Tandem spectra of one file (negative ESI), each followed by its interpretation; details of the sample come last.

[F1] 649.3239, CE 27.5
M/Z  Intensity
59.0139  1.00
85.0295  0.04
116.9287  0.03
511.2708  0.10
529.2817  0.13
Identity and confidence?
Ion formula probably C34H49O12-. Estimated probability 0.73.
Peak assignments: 529.2817: C30H41O8- loss of C4H8O4; 511.2708: C30H39O7- loss of C4H10O5; 85.0295: C4H5O2-; 59.0139: C2H3O2-

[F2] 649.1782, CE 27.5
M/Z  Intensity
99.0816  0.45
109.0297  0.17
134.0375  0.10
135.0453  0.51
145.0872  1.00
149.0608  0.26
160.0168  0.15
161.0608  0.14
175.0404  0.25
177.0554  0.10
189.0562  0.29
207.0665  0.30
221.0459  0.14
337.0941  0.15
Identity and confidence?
Tentative formulas, best first: C30H33O16- (score 0.82, explains 97%). Top candidate: [M-H]- of C30H34O16. If C30H33O16-: main product ions: 337.0941 C16H17O8-, 221.0459 C11H9O5-, 207.0665 C11H11O4-, 189.0562 C11H9O3-, 177.0554 C10H9O3-, 175.0404 C10H7O3-, 161.0608 C10H9O2-, 149.0608 C9H9O2-, 145.0872 C7H13O3-, 135.0453 C8H7O2-, 109.0297 C6H5O2-, 99.0816 C6H11O-.

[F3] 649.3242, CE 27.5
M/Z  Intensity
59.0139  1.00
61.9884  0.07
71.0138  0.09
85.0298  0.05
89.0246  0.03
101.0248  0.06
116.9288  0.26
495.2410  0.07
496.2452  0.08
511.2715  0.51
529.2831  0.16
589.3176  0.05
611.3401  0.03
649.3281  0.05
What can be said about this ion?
By mass alone: 101.0248 C4H5O3-, 71.0138 C3H3O2-, 59.0139 C2H3O2-. Tentative formulas, best first: C35H45N4O8- (score 0.11, explains 81%).

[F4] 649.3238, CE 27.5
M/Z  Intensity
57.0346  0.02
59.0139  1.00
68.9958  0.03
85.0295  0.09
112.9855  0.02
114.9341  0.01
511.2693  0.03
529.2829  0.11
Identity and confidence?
Ion formula probably C34H49O12-. Estimated probability 0.73.
Peak assignments: 529.2829: C30H41O8- loss of C4H8O4; 85.0295: C4H5O2-; 59.0139: C2H3O2-

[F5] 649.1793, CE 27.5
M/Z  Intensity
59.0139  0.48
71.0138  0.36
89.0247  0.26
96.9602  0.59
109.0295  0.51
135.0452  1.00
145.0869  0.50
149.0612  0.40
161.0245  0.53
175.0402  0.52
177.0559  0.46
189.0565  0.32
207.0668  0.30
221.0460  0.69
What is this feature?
By mass alone: 145.0869 C7H13O3-, 109.0295 C6H5O2-, 89.0247 C3H5O3-, 71.0138 C3H3O2-, 59.0139 C2H3O2-.

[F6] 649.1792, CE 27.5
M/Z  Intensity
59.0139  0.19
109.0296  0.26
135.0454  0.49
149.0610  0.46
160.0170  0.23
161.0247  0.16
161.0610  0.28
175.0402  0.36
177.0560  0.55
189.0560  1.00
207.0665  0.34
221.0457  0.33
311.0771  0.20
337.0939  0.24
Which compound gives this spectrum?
By mass alone: 109.0296 C6H5O2-, 59.0139 C2H3O2-. Tentative formulas, best first: C30H33O16- (score 0.49, explains 97%).

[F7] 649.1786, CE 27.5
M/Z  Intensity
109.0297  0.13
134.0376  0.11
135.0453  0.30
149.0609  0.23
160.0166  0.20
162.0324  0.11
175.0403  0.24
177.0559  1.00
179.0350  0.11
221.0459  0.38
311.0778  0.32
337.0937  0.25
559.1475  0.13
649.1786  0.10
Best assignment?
Tentative formulas, best first: C30H33O16- (score 0.57, explains 100%). Top candidate: [M-H]- of C30H34O16. If C30H33O16-: peaks explained: 559.1475 C27H27O13-, 337.0937 C16H17O8-, 311.0778 C14H15O8-, 221.0459 C11H9O5-, 179.0350 C9H7O4-, 177.0559 C10H9O3-, 175.0403 C10H7O3-, 149.0609 C9H9O2-, 135.0453 C8H7O2-, 109.0297 C6H5O2-.

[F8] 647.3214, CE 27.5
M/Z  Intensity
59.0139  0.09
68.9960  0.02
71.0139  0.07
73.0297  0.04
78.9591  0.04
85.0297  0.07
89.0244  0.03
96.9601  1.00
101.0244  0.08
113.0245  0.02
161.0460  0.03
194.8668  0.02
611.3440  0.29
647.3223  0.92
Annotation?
Precursor loses HCl to 611.3440. By mass alone: 101.0244 C4H5O3-, 85.0297 C4H5O2-, 71.0139 C3H3O2-, 59.0139 C2H3O2-.

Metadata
Species named by the depositors: Crataegus pinnatifida
Acquired on: Q Exactive
Project: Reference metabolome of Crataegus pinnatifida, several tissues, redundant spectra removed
